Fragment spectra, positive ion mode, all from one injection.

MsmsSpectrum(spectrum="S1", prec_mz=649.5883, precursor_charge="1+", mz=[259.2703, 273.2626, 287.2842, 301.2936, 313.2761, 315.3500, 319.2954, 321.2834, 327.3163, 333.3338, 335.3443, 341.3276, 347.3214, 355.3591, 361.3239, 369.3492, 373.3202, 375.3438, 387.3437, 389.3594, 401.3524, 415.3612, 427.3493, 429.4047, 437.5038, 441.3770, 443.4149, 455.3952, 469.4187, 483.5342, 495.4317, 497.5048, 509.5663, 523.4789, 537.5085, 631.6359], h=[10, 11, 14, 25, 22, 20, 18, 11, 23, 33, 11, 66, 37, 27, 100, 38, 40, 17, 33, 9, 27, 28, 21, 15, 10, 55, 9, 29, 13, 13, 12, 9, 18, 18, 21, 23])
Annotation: Best ion formula, uncertain: C45H77O2+. A better scan would help confirm this. Retention time: 28.7 min.

MsmsSpectrum(spectrum="S2", prec_mz=671.5704, precursor_charge="1+", mz=[147.1167, 161.1322, 303.2288, 304.2322, 369.3508, 671.5728], h=[5, 5, 100, 10, 15, 85], assignment=["C11H15+", "C12H17+", "C18H32NaO2+", "", "C27H45+", "precursor"])
Annotation: Tentatively the lipid CE 18:2 (C45H76O2, [M+Na]+). Retention time: 28.7 min.

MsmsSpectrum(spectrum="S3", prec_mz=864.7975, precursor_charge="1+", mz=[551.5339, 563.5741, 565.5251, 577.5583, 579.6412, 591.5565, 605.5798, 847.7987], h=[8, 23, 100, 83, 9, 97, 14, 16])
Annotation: The ion is C54H106NO6+. A better scan would help confirm this. Retention time: 28.6 min.

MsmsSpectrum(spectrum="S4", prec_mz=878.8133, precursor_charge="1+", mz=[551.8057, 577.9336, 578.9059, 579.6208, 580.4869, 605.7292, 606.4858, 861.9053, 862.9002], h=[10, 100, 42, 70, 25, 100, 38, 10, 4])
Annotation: Best ion formula, uncertain: C55H108NO6+. A better scan would help confirm this. Some main peaks are unassigned, so the spectrum may be mixed. Retention time: 28.7 min.

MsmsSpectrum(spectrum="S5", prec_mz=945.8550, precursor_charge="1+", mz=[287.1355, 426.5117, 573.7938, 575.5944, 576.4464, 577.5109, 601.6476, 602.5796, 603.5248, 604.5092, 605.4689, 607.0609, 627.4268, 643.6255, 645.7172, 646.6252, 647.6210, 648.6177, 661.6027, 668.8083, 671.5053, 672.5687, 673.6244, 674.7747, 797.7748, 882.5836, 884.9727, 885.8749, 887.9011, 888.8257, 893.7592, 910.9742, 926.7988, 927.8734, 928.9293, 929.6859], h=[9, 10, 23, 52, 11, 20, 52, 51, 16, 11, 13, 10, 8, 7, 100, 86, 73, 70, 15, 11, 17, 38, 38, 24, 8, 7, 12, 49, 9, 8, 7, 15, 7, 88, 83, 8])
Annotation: The ion is C59H113N2O6+. This ion alone may not settle the call. Retention time: 28.8 min.

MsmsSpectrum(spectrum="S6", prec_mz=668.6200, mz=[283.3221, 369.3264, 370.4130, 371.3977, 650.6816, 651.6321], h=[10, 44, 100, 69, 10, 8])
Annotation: Best ion formula, uncertain: C41H82NO5+. A better scan would help confirm this. Retention time: 28.6 min.

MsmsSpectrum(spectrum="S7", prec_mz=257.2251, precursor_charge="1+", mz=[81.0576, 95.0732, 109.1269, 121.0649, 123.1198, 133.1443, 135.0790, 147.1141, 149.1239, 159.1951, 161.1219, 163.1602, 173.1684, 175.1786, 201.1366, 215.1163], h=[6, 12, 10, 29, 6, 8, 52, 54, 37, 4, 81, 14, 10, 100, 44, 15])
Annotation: The ion is C19H29+. A better scan would help confirm this. Some main peaks are unassigned, so the spectrum may be mixed. Retention time: 28.6 min.

MsmsSpectrum(spectrum="S8", prec_mz=697.5859, precursor_charge="1+", mz=[147.1166, 161.1322, 329.2445, 330.2478, 369.3508, 697.5878], h=[5, 5, 100, 14, 11, 71], assignment=["C11H15+", "C12H17+", "C20H34NaO2+", "", "C27H45+", "precursor"])
Annotation: Likely formula C47H78O2 ([M+Na]+, ion C47H78NaO2+). Retention time: 28.7 min.

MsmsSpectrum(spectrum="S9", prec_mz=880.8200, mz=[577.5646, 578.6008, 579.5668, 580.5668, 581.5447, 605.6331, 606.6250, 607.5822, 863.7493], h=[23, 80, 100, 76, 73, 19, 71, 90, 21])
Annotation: Best ion formula, uncertain: C55H108NO6+. What was isolated is the M+2 isotope of that ion. Retention time: 28.9 min.

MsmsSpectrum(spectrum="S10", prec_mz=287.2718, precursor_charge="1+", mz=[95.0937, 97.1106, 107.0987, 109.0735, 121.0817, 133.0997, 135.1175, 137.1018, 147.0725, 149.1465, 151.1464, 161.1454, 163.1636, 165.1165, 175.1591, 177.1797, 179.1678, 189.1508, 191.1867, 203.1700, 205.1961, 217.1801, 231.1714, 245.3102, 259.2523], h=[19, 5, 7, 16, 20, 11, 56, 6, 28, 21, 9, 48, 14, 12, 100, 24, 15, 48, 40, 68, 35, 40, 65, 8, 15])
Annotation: The ion is C21H35+. A better scan would help confirm this. Some main peaks are unassigned, so the spectrum may be mixed. Retention time: 28.6 min.

MsmsSpectrum(spectrum="S11", prec_mz=895.7691, precursor_charge="1+", mz=[591.7116, 599.6144, 603.6484, 611.6974, 613.6110, 614.6042, 625.6235, 626.6092, 627.6207, 639.6439], h=[8, 13, 5, 8, 100, 12, 57, 6, 5, 17], assignment=["", "", "", "", "C39H81O4+", "", "C42H82NaO+", "", "", "C45H83O+"])
Annotation: Likely formula C56H104O6 ([M+Na]+, ion C56H104NaO6+). A better scan would help confirm this. Retention time: 28.5 min.

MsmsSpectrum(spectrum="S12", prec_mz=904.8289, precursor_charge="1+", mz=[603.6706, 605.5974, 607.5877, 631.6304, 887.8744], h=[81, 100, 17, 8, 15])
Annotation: Best ion formula, uncertain: C57H110NO6+. Retention time: 28.9 min.

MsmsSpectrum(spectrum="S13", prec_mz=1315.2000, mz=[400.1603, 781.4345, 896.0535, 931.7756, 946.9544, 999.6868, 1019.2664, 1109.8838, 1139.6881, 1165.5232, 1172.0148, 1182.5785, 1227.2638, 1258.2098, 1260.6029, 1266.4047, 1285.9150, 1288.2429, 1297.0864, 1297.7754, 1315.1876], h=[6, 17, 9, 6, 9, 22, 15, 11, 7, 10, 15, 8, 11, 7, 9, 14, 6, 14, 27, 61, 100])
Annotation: Best ion formula, uncertain: C90H156NO4+. This ion alone may not settle the call. Some main peaks are unassigned, so the spectrum may be mixed. Retention time: 28.6 min.

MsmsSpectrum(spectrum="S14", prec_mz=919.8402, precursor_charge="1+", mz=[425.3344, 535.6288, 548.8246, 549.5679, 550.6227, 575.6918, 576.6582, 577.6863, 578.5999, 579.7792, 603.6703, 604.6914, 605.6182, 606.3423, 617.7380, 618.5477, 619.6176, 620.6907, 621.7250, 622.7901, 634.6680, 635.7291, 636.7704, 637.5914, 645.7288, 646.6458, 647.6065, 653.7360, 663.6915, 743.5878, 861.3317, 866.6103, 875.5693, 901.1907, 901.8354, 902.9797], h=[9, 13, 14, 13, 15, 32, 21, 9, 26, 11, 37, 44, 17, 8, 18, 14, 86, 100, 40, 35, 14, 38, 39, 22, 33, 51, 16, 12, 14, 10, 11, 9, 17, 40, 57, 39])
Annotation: Best ion formula, uncertain: C57H111N2O6+. This ion alone may not settle the call. Retention time: 28.8 min.

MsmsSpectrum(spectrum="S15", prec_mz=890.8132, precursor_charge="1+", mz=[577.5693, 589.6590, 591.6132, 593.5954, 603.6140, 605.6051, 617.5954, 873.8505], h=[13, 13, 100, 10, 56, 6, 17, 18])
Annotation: The ion is C56H108NO6+. A better scan would help confirm this. Retention time: 28.5 min.

MsmsSpectrum(spectrum="S16", prec_mz=579.5300, precursor_charge="1+", mz=[95.0851, 96.0884, 97.1007, 109.1008, 110.1041, 111.1164, 121.1010, 123.1165, 125.1323, 135.1166, 137.1323, 151.1478, 165.1633, 221.2258, 239.2366, 249.2573, 267.2678, 579.5327], h=[54, 3, 22, 41, 3, 11, 2, 23, 3, 2, 12, 5, 3, 3, 16, 3, 8, 100], assignment=["C7H11+", "", "C7H13+", "C8H13+", "", "C8H15+", "C9H13+", "C9H15+", "C9H17+", "C10H15+", "C10H17+", "C11H19+", "C12H21+", "C16H29+", "C16H31O+", "C18H33+", "C18H35O+", "precursor"])
Annotation: Best ion formula, uncertain: C37H71O4+. Retention time: 28.8 min.

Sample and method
Organism or sample type: Homo sapiens
Mass spectrometer: LTQ Velos ETD
Method: LC-MS/MS lipidomics, positive mode
Material: blood plasma
Data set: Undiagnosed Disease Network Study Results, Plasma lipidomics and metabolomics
